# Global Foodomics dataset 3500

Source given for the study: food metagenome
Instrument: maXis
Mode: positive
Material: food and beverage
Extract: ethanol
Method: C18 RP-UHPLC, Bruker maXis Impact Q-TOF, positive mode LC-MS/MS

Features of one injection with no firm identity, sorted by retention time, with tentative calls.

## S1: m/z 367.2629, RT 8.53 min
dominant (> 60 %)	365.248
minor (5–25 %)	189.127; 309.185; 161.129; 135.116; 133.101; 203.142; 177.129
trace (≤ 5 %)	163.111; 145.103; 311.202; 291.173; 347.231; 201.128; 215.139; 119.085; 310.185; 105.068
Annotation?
Composition C25H35O2+; not identified further. A better scan would help confirm this.

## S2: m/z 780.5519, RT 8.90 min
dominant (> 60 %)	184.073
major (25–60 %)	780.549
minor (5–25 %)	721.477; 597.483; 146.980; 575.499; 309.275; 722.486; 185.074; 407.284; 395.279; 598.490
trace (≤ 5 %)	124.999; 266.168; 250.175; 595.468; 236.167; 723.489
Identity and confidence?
Tentative composition C42H80NNaO8P+. Confidence 0.62.
Fragment ions: 780.549: C42H80NNaO8P+ (precursor) | 722.486: C39H72NaO8P+• | 721.477: C39H71NaO8P+ (C3H9N lost) | 575.499: C35H68NaO4+ | 395.279: C23H39O5+ | 309.275: C18H38NaO2+

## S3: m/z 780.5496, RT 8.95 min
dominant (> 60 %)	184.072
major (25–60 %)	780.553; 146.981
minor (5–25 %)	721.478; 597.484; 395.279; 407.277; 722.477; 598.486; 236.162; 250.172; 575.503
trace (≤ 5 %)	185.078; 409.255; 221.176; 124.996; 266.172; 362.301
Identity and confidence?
Tentative composition C42H80NNaO8P+. Likely class: Glycerophospholipids. Confidence 0.62.
Fragment ions: 780.553: C42H80NNaO8P+ (precursor) | 721.478: C39H71NaO8P+ (C3H9N lost) | 575.503: C37H67O4+ | 395.279: C23H39O5+ | 236.162: C12H23NNaO2+ | 146.981: C2H5NaO4P+

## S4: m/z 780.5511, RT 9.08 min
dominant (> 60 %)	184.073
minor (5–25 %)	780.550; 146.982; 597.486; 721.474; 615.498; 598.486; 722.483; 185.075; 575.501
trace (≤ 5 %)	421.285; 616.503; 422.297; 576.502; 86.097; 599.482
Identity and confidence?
Tentative composition C42H80NNaO8P+. Likely class: Glycerophospholipids. Confidence 0.62.
Fragment ions: 780.550: C42H80NNaO8P+ (precursor) | 721.474: C39H71NaO8P+ (C3H9N lost) | 615.498: C39H67O5+ | 597.486: C39H65O4+ | 146.982: C2H5NaO4P+

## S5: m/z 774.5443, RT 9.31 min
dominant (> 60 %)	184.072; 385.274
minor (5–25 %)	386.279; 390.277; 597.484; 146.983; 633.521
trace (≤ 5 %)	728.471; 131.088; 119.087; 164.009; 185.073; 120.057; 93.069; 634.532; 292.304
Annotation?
Tentative composition C43H78NNaO7P+. Another ion of the same compound would help confirm this. Confidence 0.71.
Fragment ions: 385.274: C25H37O3+ | 146.983: C4H4O4P+

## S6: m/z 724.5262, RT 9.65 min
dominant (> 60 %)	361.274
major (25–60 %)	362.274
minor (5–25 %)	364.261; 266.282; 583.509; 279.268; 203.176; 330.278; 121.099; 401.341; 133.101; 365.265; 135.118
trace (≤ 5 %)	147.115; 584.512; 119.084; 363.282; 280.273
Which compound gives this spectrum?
Tentatively the lipid PE O-36:5 (C41H74NO7P, [M+H]+). Confidence 0.54.
Fragment ions: 583.509: C39H67O3+ | 401.341: C27H45O2+ | 364.261: C18H39NO4P+ | 361.274: C23H37O3+ | 330.278: C22H36NO+ | 279.268: C19H35O+ | 133.101: C10H13+

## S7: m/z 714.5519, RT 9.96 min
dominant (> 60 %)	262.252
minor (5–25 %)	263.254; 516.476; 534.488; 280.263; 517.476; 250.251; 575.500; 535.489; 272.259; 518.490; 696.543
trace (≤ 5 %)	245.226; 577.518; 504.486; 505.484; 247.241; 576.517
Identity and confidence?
Tentatively the lipid HexCer 34:2;O3 (C40H75NO9, [M+H]+). Confidence 0.52.
Fragment ions: 577.518: C37H69O4+ | 575.500: C37H67O4+ | 534.488: C34H64NO3+ | 518.490: C34H64NO2+ | 517.476: C38H61+ | 516.476: C34H62NO2+ | 280.263: C18H34NO+ | 272.259: C16H34NO2+ | 262.252: C18H32N+ | 250.251: C17H32N+ | 245.226: C18H29+

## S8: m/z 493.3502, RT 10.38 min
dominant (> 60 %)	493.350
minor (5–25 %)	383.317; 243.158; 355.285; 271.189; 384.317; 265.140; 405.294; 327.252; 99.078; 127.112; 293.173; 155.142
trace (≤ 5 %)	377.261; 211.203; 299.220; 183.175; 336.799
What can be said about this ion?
Tentative composition C27H50NaO6+. A better scan would help confirm this.

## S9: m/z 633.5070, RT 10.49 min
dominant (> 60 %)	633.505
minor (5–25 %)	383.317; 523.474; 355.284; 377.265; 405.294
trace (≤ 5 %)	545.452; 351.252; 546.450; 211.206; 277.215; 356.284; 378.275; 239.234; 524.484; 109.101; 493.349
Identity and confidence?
Composition C37H70NaO6+; not identified further.

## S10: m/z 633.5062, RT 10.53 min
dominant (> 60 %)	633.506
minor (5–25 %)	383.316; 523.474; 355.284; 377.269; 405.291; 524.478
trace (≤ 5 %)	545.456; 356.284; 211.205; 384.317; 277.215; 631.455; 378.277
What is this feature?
Composition C37H70NaO6+; not identified further.

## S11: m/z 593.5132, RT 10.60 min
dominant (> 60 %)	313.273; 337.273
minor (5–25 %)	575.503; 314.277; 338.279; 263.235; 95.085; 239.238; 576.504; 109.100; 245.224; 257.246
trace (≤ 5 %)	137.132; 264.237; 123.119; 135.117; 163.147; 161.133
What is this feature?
Tentative composition C37H69O5+.
Fragment ions: 575.503: C37H67O4+ (H2O lost) | 337.273: C21H37O3+ | 313.273: C19H37O3+ | 257.246: C16H33O2+ | 137.132: C10H17+ | 109.100: C8H13+ | 95.085: C7H11+

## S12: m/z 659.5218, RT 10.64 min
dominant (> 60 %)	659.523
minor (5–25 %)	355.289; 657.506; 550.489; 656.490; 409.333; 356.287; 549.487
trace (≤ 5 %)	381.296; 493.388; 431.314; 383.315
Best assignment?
Composition C39H72NaO6+; not identified further. A better scan would help confirm this.

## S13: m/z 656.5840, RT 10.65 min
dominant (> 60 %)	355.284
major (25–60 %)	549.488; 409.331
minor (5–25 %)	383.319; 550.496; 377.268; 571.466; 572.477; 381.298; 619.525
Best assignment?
C39H78NO6+; most likely C39H74O6 as [M+NH4]+. No structure assigned.

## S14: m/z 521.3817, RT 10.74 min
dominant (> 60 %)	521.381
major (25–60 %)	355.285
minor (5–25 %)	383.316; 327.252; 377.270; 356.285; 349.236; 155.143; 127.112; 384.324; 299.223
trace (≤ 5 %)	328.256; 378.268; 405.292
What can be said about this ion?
Tentative composition C29H54NaO6+. A better scan would help confirm this.

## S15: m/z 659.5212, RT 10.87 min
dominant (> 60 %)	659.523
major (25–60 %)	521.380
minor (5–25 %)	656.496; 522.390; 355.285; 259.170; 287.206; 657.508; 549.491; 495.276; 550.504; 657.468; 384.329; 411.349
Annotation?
Tentative composition C39H72NaO6+. A better scan would help confirm this.

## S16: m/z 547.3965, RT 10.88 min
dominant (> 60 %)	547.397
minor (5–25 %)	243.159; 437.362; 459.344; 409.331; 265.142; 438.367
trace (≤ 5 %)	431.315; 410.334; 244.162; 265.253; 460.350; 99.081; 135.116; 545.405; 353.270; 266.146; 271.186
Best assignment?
Tentative composition C31H56NaO6+.
Fragment ions: 547.397: C31H56NaO6+ (precursor) | 437.362: C27H49O4+ | 409.331: C25H45O4+ | 271.186: C13H28NaO4+ | 265.253: C18H33O+ | 265.142: C15H21O4+ | 243.159: C13H23O4+ | 135.116: C10H15+ | 99.081: C6H11O+

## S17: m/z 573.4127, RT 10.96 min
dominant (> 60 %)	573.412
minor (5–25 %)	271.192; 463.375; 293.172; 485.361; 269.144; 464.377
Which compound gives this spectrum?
Composition C33H58NaO6+; not identified further. Likely class: Glycerolipids. A better scan would help confirm this. Confidence 0.96.
Fragment ions: 573.412: C33H58NaO6+ (precursor) | 293.172: C15H26NaO4+

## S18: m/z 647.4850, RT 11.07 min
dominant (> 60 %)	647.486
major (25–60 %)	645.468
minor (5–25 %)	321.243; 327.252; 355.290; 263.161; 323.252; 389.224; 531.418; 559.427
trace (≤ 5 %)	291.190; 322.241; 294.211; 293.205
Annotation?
Tentative composition C37H68NaO7+. A better scan would help confirm this.

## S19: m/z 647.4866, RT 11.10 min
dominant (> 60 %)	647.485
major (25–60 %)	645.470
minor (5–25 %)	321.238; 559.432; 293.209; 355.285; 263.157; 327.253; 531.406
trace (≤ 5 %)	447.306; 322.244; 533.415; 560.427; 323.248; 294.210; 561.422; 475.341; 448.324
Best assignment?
Tentative composition C37H68NaO7+.

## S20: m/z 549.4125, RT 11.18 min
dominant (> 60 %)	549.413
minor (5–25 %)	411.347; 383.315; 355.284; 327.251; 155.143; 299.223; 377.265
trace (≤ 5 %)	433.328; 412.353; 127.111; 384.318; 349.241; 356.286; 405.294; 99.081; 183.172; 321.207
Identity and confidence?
Tentative composition C31H58NaO6+.
Fragment ions: 549.413: C31H58NaO6+ (precursor) | 433.328: C25H46NaO4+ | 411.347: C25H47O4+ | 383.315: C23H43O4+ | 377.265: C21H38NaO4+ | 355.284: C21H39O4+ | 327.251: C19H35O4+ | 155.143: C10H19O+ | 127.111: C8H15O+

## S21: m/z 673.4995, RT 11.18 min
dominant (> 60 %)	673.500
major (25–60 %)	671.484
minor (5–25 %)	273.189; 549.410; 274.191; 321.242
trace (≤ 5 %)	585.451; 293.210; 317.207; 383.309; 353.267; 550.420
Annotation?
Tentative composition C39H70NaO7+. A better scan would help confirm this. Confidence 0.73.
Fragment ions: 673.500: C39H70NaO7+ (precursor) | 585.451: C37H61O5+ (C2H9NaO2 lost) | 549.410: C31H58NaO6+ | 321.242: C20H33O3+ | 317.207: C18H30NaO3+ | 293.210: C18H29O3+

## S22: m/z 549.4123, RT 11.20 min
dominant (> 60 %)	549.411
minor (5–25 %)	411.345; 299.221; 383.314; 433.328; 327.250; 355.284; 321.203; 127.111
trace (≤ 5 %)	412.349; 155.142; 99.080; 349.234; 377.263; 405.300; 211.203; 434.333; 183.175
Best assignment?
Tentative composition C31H58NaO6+.
Fragment ions: 549.411: C31H58NaO6+ (precursor) | 433.328: C25H46NaO4+ | 411.345: C25H47O4+ | 383.314: C23H43O4+ | 355.284: C21H39O4+ | 349.234: C19H34NaO4+ | 327.250: C17H36NaO4+ | 321.203: C17H30NaO4+ | 299.221: C17H31O4+ | 183.175: C12H23O+ | 155.142: C10H19O+ | 127.111: C8H15O+ | 99.080: C6H11O+

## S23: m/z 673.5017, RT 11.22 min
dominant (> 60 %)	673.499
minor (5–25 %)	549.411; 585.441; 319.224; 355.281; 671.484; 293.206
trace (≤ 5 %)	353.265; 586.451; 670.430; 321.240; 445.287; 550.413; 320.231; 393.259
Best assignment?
Tentative composition C39H70NaO7+.
Fragment ions: 673.499: C39H70NaO7+ (precursor) | 393.259: C21H38NaO5+ | 355.281: C19H40NaO4+ | 353.265: C19H38NaO4+ | 321.240: C18H34NaO3+ | 319.224: C18H32NaO3+

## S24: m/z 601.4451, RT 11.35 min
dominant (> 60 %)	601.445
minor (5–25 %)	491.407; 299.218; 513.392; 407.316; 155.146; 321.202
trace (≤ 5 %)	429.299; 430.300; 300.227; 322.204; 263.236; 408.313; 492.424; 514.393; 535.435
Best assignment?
Tentative composition C35H62NaO6+.
Fragment ions: 601.445: C35H62NaO6+ (precursor) | 535.435: C33H59O5+ (C2H3NaO lost) | 513.392: C33H53O4+ (C2H9NaO2 lost) | 407.316: C25H43O4+ | 321.202: C17H30NaO4+ | 299.218: C15H32NaO4+ | 263.236: C18H31O+

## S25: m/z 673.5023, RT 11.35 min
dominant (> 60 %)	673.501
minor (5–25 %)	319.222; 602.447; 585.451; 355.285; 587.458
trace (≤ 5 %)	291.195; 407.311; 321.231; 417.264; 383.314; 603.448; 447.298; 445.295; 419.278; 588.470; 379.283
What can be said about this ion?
Tentative composition C39H70NaO7+.
Fragment ions: 673.501: C39H70NaO7+ (precursor) | 585.451: C37H61O5+ (C2H9NaO2 lost) | 419.278: C25H39O5+ | 407.311: C23H44NaO4+ | 383.314: C23H43O4+ | 379.283: C23H39O4+ | 319.222: C18H32NaO3+ | 291.195: C18H27O3+
